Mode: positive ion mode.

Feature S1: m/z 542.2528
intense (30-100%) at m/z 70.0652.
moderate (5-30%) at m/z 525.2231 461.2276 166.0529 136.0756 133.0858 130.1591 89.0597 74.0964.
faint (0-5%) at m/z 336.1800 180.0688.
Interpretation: By mass alone: 136.0756 C8H10NO+, 133.0858 C6H13O3+, 130.1591 C8H20N+, 89.0597 C4H9O2+, 74.0964 C4H12N+, 70.0652 C4H8N+. Often a marker: 70.0652 (proline immonium); isomers are possible. Formula candidates: C25H40N3O8S+, score 0.38. Observed at 284 s.

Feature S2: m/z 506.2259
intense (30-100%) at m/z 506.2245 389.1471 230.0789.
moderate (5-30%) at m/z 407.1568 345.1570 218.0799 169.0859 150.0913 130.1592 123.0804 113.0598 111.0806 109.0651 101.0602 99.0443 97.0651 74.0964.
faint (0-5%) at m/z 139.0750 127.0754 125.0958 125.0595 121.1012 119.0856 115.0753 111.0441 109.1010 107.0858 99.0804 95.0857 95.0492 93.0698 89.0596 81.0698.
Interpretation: By mass alone: 150.0913 C9H12NO+, 130.1592 C8H20N+, 125.0595 C7H9O2+, 123.0804 C8H11O+, 115.0753 C6H11O2+, 113.0598 C6H9O2+, 111.0806 C7H11O+, 109.0651 C7H9O+, 101.0602 C5H9O2+, 99.0804 C6H11O+, 99.0443 C5H7O2+, 97.0651 C6H9O+, 95.0857 C7H11+, 89.0596 C4H9O2+, 81.0698 C6H9+, 74.0964 C4H12N+. Observed at 290 s.

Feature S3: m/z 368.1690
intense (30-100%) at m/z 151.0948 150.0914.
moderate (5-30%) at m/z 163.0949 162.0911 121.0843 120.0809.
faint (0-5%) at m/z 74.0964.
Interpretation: Ion formula probably C16H27NNaO7+. Another ion of the same compound would help confirm this. (p = 0.80). Observed at 291 s.
Peak formulas, by exact mass: 162.0911 = C10H12NO+ | 150.0914 = C9H12NO+ | 120.0809 = C8H10N+ | 74.0964 = C4H12N+

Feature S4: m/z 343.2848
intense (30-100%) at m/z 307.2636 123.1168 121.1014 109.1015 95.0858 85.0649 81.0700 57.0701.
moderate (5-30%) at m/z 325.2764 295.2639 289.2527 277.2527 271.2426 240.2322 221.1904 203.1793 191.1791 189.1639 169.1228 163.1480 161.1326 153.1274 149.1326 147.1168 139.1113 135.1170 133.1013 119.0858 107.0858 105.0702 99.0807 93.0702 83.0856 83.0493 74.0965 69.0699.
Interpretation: C20H39O4+; most likely C20H38O4 as [M+H]+. No structure assigned. (p = 0.80). Observed at 440 s.
Peak formulas, by exact mass: 307.2636 = C20H35O2+ loss of 2 H2O | 295.2639 = C19H35O2+ loss of CH4O2 | 289.2527 = C20H33O+ loss of 3 H2O | 277.2527 = C19H33O+ loss of CH6O3 | 271.2426 = C20H31+ loss of H8O4 | 169.1228 = C10H17O2+ | 163.1480 = C12H19+ | 161.1326 = C12H17+ | 153.1274 = C10H17O+ | 149.1326 = C11H17+ | 147.1168 = C11H15+ | 139.1113 = C9H15O+ | 135.1170 = C10H15+ | 133.1013 = C10H13+ | 123.1168 = C9H15+ | 121.1014 = C9H13+ | 119.0858 = C9H11+ | 109.1015 = C8H13+ | 107.0858 = C8H11+ | 105.0702 = C8H9+ | 99.0807 = C6H11O+ | 95.0858 = C7H11+ | 93.0702 = C7H9+ | 85.0649 = C5H9O+ | 83.0856 = C6H11+ | 83.0493 = C5H7O+ | 81.0700 = C6H9+ | 69.0699 = C5H9+ | 57.0701 = C4H9+

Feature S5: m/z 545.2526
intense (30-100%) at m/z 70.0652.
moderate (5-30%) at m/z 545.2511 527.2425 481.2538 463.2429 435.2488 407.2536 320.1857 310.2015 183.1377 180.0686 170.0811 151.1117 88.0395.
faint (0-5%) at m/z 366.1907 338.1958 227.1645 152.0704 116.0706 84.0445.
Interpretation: Mass differences fit H2O to 527.2425. By mass alone: 170.0811 C8H12NO3+, 151.1117 C10H15O+, 88.0395 C3H6NO2+, 70.0652 C4H8N+. Often a marker: 70.0652 (proline immonium); isomers are possible. Formula candidates: C25H41N2O9S+, score 0.21. Observed at 280 s.

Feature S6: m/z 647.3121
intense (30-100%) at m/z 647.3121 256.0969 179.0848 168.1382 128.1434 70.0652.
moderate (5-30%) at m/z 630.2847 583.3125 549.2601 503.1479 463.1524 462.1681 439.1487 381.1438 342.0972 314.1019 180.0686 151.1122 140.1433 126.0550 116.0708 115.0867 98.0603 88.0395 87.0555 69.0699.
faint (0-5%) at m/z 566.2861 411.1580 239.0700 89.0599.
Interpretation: By mass alone: 168.1382 C10H18NO+, 151.1122 C10H15O+, 140.1433 C9H18N+, 128.1434 C8H18N+, 126.0550 C6H8NO2+, 116.0708 C5H10NO2+, 115.0867 C5H11N2O+, 98.0603 C5H8NO+, 88.0395 C3H6NO2+, 87.0555 C3H7N2O+, 70.0652 C4H8N+, 69.0699 C5H9+. Often a marker: 70.0652 (proline immonium); isomers are possible. Formula candidates: C32H47N4O8S+, score 0.46. Observed at 250 s.

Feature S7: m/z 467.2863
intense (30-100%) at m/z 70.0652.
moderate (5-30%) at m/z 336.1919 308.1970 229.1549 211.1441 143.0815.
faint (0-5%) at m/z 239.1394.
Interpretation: C23H39N4O6+; most likely C23H38N4O6 as [M+H]+. No structure assigned. (p = 0.71). Observed at 330 s.
Peak formulas, by exact mass: 336.1919 = C17H26N3O4+ | 308.1970 = C16H26N3O3+ | 239.1394 = C12H19N2O3+ | 229.1549 = C11H21N2O3+ | 211.1441 = C11H19N2O2+ | 143.0815 = C6H11N2O2+ | 70.0652 = C4H8N+

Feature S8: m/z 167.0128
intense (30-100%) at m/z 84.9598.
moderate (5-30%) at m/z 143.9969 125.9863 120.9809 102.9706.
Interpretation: Likely calcium adduct ion: CaC5H7N2O2+. (p = 0.89). Observed at 538 s.

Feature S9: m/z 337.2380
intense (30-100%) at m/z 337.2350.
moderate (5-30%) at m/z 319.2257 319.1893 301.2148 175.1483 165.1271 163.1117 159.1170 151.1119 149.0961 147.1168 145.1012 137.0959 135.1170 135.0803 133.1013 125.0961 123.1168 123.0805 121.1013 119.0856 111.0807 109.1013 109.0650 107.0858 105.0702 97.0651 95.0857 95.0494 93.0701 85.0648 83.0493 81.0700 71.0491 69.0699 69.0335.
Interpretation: By mass alone: 165.1271 C11H17O+, 163.1117 C11H15O+, 159.1170 C12H15+, 151.1119 C10H15O+, 149.0961 C10H13O+, 147.1168 C11H15+, 145.1012 C11H13+, 137.0959 C9H13O+, 135.1170 C10H15+, 135.0803 C9H11O+, 133.1013 C10H13+, 125.0961 C8H13O+, 123.1168 C9H15+, 123.0805 C8H11O+, 121.1013 C9H13+, 119.0856 C9H11+, 111.0807 C7H11O+, 109.1013 C8H13+, 109.0650 C7H9O+, 107.0858 C8H11+, 105.0702 C8H9+, 97.0651 C6H9O+, 95.0857 C7H11+, 95.0494 C6H7O+, 93.0701 C7H9+, 85.0648 C5H9O+, 83.0493 C5H7O+, 81.0700 C6H9+, 71.0491 C4H7O+, 69.0699 C5H9+, 69.0335 C4H5O+. Observed at 337 s.

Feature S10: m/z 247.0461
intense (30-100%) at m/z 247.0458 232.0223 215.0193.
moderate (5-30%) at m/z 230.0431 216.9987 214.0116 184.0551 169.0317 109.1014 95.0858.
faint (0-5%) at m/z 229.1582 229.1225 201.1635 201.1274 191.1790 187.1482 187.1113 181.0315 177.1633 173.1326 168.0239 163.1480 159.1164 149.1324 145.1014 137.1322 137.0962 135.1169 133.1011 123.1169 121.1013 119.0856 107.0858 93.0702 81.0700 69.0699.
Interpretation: C10H15O3S2+; most likely C10H14O3S2 as [M+H]+. No structure assigned. (p = 0.89). Observed at 307 s.
Peak formulas, by exact mass: 247.0458 = precursor | 232.0223 = C9H12O3S2+• | 230.0431 = C10H14O2S2+• | 216.9987 = C8H9O3S2+ loss of C2H6 | 215.0193 = C9H11O2S2+ loss of CH4O | 214.0116 = C9H10O2S2+• | 184.0551 = C9H12O2S+• | 181.0315 = C9H9O2S+ loss of CH6OS | 169.0317 = C8H9O2S+ loss of C2H6OS | 137.0962 = C9H13O+ | 135.1169 = C10H15+ | 133.1011 = C10H13+ | 123.1169 = C9H15+ | 121.1013 = C9H13+ | 119.0856 = C9H11+ | 109.1014 = C8H13+ | 107.0858 = C8H11+ | 95.0858 = C7H11+ | 93.0702 = C7H9+ | 81.0700 = C6H9+ | 69.0699 = C5H9+

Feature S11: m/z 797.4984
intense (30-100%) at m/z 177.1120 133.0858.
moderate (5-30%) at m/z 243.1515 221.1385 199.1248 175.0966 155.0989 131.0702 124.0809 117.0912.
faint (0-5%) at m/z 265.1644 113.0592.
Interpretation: By mass alone: 133.0858 C6H13O3+, 131.0702 C6H11O3+, 117.0912 C6H13O2+. Often a marker: 133.0858 (polyethylene glycol unit); isomers are possible. Observed at 267 s.

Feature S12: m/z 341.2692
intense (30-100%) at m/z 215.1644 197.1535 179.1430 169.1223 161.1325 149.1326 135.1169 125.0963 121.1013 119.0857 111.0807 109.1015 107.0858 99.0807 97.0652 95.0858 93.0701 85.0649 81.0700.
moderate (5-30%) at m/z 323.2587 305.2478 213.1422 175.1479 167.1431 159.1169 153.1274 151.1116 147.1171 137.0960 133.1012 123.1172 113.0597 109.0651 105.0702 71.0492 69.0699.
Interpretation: C20H37O4+; most likely C20H36O4 as [M+H]+. No structure assigned. (p = 0.83). Observed at 374 s.
Peak formulas, by exact mass: 323.2587 = C20H35O3+ loss of H2O | 305.2478 = C20H33O2+ loss of 2 H2O | 215.1644 = C12H23O3+ | 197.1535 = C12H21O2+ | 179.1430 = C12H19O+ | 175.1479 = C13H19+ | 169.1223 = C10H17O2+ | 167.1431 = C11H19O+ | 161.1325 = C12H17+ | 159.1169 = C12H15+ | 153.1274 = C10H17O+ | 151.1116 = C10H15O+ | 149.1326 = C11H17+ | 147.1171 = C11H15+ | 137.0960 = C9H13O+ | 135.1169 = C10H15+ | 133.1012 = C10H13+ | 125.0963 = C8H13O+ | 123.1172 = C9H15+ | 121.1013 = C9H13+ | 119.0857 = C9H11+ | 113.0597 = C6H9O2+ | 111.0807 = C7H11O+ | 109.1015 = C8H13+ | 109.0651 = C7H9O+ | 107.0858 = C8H11+ | 105.0702 = C8H9+ | 99.0807 = C6H11O+ | 97.0652 = C6H9O+ | 95.0858 = C7H11+ | 93.0701 = C7H9+ | 85.0649 = C5H9O+ | 81.0700 = C6H9+ | 71.0492 = C4H7O+ | 69.0699 = C5H9+

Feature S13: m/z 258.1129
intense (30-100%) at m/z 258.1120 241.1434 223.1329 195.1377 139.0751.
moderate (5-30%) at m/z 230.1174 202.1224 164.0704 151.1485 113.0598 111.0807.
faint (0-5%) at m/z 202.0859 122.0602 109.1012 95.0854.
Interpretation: The ion is C15H16NO3+. A better scan would help confirm this. Observed at 319 s.

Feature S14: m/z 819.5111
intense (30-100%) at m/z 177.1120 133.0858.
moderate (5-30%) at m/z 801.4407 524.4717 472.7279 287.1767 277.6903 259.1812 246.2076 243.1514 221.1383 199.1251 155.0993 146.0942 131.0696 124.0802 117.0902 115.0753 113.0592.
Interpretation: By mass alone: 133.0858 C6H13O3+, 115.0753 C6H11O2+. Often a marker: 133.0858 (polyethylene glycol unit); isomers are possible. Observed at 270 s.

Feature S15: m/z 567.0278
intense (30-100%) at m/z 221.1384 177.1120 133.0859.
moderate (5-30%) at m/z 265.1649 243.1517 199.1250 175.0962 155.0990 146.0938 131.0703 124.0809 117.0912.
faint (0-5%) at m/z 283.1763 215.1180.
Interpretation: By mass alone: 133.0859 C6H13O3+, 131.0703 C6H11O3+, 117.0912 C6H13O2+. Often a marker: 133.0859 (polyethylene glycol unit); isomers are possible. Observed at 271 s.

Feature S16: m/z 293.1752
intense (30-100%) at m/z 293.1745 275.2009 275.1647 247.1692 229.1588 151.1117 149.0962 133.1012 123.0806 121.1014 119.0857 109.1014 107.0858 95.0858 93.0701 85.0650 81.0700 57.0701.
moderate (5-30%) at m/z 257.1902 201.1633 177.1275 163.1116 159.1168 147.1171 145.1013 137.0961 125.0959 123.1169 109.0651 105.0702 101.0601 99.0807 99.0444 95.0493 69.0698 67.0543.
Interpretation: The ion is C17H25O4+. (p = 0.99). Observed at 381 s.
Peak formulas, by exact mass: 293.1745 = precursor | 275.1647 = C17H23O3+ loss of H2O | 247.1692 = C16H23O2+ loss of CH2O2 | 229.1588 = C16H21O+ loss of CH2O2 + H2O | 201.1633 = C15H21+ loss of C2H4O4 | 177.1275 = C12H17O+ | 163.1116 = C11H15O+ | 159.1168 = C12H15+ | 151.1117 = C10H15O+ | 149.0962 = C10H13O+ | 147.1171 = C11H15+ | 145.1013 = C11H13+ | 137.0961 = C9H13O+ | 133.1012 = C10H13+ | 125.0959 = C8H13O+ | 123.1169 = C9H15+ | 123.0806 = C8H11O+ | 121.1014 = C9H13+ | 119.0857 = C9H11+ | 109.1014 = C8H13+ | 109.0651 = C7H9O+ | 107.0858 = C8H11+ | 105.0702 = C8H9+ | 101.0601 = C5H9O2+ | 99.0807 = C6H11O+ | 99.0444 = C5H7O2+ | 95.0858 = C7H11+ | 95.0493 = C6H7O+ | 93.0701 = C7H9+ | 85.0650 = C5H9O+ | 81.0700 = C6H9+ | 69.0698 = C5H9+ | 67.0543 = C5H7+ | 57.0701 = C4H9+

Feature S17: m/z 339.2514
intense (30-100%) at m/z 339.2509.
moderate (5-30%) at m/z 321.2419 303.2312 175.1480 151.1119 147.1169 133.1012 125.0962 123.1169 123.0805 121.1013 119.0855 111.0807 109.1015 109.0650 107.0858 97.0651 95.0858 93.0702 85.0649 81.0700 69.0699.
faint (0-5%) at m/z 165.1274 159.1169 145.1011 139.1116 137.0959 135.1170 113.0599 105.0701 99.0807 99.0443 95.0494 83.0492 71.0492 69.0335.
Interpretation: C18H36NaO4+; most likely C18H36O4 as [M+Na]+. No structure assigned. Another ion of the same compound would help confirm this. (p = 0.79). Observed at 318 s.
Peak formulas, by exact mass: 339.2509 = precursor | 175.1480 = C13H19+ | 165.1274 = C11H17O+ | 159.1169 = C12H15+ | 151.1119 = C10H15O+ | 147.1169 = C11H15+ | 145.1011 = C11H13+ | 139.1116 = C9H15O+ | 137.0959 = C9H13O+ | 135.1170 = C10H15+ | 133.1012 = C10H13+ | 125.0962 = C8H13O+ | 123.1169 = C9H15+ | 123.0805 = C8H11O+ | 121.1013 = C9H13+ | 119.0855 = C9H11+ | 113.0599 = C6H9O2+ | 111.0807 = C7H11O+ | 109.1015 = C8H13+ | 109.0650 = C7H9O+ | 107.0858 = C8H11+ | 105.0701 = C8H9+ | 99.0807 = C6H11O+ | 99.0443 = C5H7O2+ | 97.0651 = C6H9O+ | 95.0858 = C7H11+ | 95.0494 = C6H7O+ | 93.0702 = C7H9+ | 85.0649 = C5H9O+ | 83.0492 = C5H7O+ | 81.0700 = C6H9+ | 71.0492 = C4H7O+ | 69.0699 = C5H9+ | 69.0335 = C4H5O+

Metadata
Study organism: Cyanobacteria
Acquired on: Q Exactive
Study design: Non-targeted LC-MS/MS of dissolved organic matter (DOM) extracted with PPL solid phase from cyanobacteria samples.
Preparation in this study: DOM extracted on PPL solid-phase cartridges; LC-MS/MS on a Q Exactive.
Material: dissolved organic matter PPL extract
Extract: PPL solid phase extraction
Data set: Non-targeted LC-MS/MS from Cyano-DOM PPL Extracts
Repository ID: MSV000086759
